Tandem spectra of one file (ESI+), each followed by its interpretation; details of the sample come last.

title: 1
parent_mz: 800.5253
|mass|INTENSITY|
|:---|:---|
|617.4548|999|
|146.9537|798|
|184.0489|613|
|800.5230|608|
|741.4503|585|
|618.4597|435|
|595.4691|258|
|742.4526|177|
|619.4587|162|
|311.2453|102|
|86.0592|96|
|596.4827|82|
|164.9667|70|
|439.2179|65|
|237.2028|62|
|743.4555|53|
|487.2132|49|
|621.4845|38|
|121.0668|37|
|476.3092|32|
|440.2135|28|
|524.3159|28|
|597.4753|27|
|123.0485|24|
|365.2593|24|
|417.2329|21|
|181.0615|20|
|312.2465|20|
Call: Tentative composition C44H76NNaO8P+. Likely class: Glycerophospholipids. Confidence 0.71. Eluted at 5.0 min.
Assigned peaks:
  86.0592: C4H8NO+
  596.4827: C42H62NO+
  800.5230: precursor

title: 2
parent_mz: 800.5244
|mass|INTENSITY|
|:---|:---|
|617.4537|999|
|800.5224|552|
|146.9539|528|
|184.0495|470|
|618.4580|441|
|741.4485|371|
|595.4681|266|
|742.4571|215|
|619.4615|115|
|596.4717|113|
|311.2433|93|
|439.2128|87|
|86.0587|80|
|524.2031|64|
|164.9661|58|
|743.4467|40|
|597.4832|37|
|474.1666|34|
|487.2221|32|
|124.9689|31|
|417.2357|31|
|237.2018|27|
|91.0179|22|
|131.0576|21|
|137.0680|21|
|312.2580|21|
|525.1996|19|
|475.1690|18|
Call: Tentative composition C44H76NNaO8P+. Likely class: Glycerophospholipids. Confidence 0.71. Eluted at 5.0 min.
Assigned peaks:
  741.4485: C41H67NaO8P+ (C3H9N lost)
  800.5224: precursor

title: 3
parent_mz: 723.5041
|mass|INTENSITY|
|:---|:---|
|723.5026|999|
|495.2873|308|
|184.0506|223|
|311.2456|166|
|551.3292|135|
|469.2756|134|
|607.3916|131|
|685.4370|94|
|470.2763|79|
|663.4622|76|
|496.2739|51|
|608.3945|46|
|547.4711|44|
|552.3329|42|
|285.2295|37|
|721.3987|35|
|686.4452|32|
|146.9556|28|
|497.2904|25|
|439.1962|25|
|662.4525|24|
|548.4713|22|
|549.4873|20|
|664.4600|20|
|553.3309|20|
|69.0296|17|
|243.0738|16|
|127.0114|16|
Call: Tentative composition C39H72NaO10+. This scan alone may not settle the call. Eluted at 5.1 min.

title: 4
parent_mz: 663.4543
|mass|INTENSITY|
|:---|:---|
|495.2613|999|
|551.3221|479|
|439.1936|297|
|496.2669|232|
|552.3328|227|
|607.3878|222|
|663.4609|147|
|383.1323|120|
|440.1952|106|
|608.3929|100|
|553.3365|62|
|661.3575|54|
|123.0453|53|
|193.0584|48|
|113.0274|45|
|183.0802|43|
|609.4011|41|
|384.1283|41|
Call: Composition C42H64O4P+; not identified further. This scan alone may not settle the call. Eluted at 6.0 min.

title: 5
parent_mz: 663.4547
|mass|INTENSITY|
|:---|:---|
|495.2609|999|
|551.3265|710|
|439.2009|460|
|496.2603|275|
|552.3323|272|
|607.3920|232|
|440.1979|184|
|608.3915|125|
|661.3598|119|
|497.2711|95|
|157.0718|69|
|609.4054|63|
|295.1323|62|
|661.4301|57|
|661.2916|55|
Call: Composition C42H64O4P+; not identified further. This scan alone may not settle the call. Much of the strong signal is not assigned to this ion. Eluted at 6.1 min.

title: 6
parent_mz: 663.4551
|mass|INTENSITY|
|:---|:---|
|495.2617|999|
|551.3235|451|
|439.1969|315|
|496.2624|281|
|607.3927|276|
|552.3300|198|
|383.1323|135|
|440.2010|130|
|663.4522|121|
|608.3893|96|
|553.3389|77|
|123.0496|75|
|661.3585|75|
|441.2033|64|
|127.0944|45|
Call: Composition C42H64O4P+; not identified further. This scan alone may not settle the call. Eluted at 6.1 min.

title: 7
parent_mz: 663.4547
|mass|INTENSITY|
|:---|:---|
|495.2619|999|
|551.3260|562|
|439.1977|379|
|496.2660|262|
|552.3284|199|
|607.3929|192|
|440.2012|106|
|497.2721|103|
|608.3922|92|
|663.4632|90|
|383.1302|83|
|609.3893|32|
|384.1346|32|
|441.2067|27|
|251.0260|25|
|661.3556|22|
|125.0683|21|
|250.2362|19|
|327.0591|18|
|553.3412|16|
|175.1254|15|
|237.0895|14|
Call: Composition C42H64O4P+; not identified further. This scan alone may not settle the call. Eluted at 6.5 min.

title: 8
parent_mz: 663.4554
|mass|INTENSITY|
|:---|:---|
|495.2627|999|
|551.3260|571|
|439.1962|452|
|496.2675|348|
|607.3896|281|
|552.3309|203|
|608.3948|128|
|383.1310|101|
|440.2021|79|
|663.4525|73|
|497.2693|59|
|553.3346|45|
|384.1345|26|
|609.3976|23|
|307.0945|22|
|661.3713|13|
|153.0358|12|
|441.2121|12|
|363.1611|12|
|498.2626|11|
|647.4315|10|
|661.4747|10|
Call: Composition C42H64O4P+; not identified further. This scan alone may not settle the call. Eluted at 6.6 min.

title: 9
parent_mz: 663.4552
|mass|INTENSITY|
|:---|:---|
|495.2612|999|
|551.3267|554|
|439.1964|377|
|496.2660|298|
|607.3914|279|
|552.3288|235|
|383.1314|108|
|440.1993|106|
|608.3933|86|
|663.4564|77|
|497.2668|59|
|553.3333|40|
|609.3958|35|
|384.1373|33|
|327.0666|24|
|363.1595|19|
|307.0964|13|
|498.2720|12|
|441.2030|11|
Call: Composition C42H64O4P+; not identified further. This scan alone may not settle the call. Eluted at 6.6 min.

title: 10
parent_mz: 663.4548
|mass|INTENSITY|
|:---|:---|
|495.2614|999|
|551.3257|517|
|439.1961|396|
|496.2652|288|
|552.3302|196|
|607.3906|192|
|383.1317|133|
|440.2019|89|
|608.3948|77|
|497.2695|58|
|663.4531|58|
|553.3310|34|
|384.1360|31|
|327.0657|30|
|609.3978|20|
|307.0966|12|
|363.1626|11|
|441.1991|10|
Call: Composition C42H64O4P+; not identified further. This scan alone may not settle the call. Eluted at 6.7 min.

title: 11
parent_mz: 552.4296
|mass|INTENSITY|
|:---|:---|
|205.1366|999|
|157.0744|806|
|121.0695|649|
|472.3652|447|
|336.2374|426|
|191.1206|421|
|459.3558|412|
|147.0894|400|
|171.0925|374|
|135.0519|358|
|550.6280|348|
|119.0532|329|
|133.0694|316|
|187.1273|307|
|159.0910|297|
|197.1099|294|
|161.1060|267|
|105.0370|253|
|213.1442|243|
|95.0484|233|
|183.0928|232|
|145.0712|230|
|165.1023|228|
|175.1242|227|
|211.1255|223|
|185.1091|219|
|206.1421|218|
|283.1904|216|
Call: Low-mass fragments fit 165.1023 C9H13N2O+. Eluted at 7.1 min.

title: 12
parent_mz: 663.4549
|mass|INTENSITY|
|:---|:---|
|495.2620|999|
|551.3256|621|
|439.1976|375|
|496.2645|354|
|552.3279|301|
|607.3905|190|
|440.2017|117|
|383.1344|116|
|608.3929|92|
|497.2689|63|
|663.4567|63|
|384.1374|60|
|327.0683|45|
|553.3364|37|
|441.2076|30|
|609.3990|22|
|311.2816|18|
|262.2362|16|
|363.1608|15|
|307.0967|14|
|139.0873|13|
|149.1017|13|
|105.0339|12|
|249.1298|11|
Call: Composition C42H64O4P+; not identified further. This scan alone may not settle the call. Eluted at 7.2 min.

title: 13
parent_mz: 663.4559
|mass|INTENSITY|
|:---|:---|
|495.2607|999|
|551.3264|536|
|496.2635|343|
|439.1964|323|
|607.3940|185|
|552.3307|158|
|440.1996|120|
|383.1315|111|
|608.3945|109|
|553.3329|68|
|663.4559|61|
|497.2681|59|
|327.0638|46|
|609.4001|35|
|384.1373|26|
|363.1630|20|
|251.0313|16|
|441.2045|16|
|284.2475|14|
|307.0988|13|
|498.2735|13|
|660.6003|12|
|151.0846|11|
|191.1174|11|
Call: Composition C42H64O4P+; not identified further. This scan alone may not settle the call. Much of the strong signal is not assigned to this ion. Eluted at 7.2 min.

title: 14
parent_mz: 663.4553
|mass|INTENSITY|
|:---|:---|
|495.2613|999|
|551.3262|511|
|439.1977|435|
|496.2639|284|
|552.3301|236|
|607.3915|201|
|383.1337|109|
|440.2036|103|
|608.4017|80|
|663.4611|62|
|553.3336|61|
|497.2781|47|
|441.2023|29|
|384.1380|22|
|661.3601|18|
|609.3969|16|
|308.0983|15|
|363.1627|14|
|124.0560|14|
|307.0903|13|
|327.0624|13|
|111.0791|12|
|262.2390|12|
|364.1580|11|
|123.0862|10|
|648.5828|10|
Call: Composition C42H64O4P+; not identified further. This scan alone may not settle the call. Eluted at 7.2 min.

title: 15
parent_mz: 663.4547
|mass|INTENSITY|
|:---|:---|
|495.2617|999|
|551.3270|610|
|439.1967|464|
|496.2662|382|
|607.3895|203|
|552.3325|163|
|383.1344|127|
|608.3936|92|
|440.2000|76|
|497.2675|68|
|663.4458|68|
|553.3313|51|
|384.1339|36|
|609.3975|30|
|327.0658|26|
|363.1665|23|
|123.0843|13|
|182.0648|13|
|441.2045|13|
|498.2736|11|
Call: Composition C42H64O4P+; not identified further. This scan alone may not settle the call. Eluted at 7.3 min.

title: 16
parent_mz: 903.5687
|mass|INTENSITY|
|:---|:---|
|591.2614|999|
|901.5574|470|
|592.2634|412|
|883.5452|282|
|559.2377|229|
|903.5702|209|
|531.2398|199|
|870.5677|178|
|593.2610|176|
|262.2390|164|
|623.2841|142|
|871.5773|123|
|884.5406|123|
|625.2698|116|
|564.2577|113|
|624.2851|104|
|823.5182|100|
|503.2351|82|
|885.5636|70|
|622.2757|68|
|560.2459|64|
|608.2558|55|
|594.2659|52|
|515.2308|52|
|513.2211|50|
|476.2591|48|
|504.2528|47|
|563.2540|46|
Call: Tentative composition C55H75N4O7+. This spectrum alone may not be enough to confirm it. Eluted at 7.4 min.

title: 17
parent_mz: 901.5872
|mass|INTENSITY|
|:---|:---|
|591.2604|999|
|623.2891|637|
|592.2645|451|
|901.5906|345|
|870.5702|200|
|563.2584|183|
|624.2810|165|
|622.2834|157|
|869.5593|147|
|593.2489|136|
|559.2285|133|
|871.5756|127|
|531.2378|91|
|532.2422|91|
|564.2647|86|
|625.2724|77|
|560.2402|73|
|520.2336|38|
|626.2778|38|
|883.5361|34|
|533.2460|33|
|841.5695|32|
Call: Precursor loses CH2O to 871.5756, CH4O to 869.5593. Eluted at 7.5 min.

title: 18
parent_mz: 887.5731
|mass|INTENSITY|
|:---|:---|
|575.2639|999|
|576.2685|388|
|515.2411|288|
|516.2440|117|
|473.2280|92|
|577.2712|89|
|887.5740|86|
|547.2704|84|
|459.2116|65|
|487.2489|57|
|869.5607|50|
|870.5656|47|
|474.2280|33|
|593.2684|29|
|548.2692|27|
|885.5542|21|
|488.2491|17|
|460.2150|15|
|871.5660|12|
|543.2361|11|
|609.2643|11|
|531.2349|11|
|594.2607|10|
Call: Tentative composition C55H75N4O6+. Confidence 0.68. Eluted at 7.6 min.
Assigned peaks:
  459.2116: C36H27+
  473.2280: C37H29+
  547.2704: C34H35N4O3+
  575.2639: C35H35N4O4+
  887.5740: precursor

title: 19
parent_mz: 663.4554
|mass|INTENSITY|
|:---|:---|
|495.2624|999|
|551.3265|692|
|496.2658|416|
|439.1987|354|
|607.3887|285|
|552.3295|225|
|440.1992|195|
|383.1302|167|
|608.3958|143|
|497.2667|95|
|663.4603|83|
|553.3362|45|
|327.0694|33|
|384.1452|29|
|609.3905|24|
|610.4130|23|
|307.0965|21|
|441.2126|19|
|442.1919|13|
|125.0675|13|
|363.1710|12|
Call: Composition C42H64O4P+; not identified further. This scan alone may not settle the call. Eluted at 7.8 min.

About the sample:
Organism or sample type: Pseudo-nitzschia multistriata
Mass spectrometer: impact HD
Material: cells (endometabolome)
Title: Pseudo-nitzschia multistriata
